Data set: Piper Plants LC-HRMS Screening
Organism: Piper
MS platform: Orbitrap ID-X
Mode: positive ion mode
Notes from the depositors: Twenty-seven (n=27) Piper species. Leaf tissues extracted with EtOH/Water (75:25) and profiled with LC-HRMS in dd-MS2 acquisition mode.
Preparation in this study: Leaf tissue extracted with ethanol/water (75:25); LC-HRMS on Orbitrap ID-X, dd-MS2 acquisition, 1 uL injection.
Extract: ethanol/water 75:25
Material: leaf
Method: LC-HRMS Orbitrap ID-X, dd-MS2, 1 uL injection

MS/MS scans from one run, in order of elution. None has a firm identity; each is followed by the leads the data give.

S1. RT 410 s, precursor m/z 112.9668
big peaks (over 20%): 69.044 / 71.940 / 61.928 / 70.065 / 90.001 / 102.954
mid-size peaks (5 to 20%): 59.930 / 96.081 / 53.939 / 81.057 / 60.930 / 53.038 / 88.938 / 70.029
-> Reads as inorganic or metal-containing ion. Estimated probability 0.80.

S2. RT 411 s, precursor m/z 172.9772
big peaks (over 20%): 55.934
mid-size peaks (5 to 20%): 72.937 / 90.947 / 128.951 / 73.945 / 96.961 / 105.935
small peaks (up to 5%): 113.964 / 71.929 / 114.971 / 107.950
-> Reads as inorganic or metal-containing ion. Estimated probability 0.80.

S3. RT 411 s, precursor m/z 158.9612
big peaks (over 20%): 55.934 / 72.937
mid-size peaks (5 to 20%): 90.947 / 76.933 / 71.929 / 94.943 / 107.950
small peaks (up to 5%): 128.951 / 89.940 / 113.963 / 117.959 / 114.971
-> Reads as inorganic or metal-containing ion. Estimated probability 0.80.

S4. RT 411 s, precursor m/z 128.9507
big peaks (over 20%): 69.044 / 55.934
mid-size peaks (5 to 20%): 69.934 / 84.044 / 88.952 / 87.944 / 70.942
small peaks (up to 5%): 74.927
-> Best ion formula, uncertain: C2H3Cl2O2+. The call may need more than this one scan. Much of the strong signal is not assigned to this ion.

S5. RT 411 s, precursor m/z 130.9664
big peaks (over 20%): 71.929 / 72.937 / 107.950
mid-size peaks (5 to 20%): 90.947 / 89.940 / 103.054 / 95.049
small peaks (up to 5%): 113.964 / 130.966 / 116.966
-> Reads as inorganic or metal-containing ion. Estimated probability 0.80.

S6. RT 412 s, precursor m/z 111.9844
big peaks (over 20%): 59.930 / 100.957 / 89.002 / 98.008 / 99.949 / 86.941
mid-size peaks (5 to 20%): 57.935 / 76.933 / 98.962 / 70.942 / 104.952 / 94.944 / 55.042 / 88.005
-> Reads as inorganic or metal-containing ion. Estimated probability 0.80.

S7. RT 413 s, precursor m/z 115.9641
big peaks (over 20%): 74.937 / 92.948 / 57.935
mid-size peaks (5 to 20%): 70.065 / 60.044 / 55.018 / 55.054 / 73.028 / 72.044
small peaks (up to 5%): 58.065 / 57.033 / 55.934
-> Reads as nickel adduct ion (NiC2H4NO+). Estimated probability 0.86.

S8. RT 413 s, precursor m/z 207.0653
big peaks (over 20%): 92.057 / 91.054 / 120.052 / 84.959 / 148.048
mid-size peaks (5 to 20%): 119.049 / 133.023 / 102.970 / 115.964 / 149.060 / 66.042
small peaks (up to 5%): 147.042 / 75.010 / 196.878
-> Best ion formula, uncertain: C11H11O4+. Much of the strong signal is not assigned to this ion.
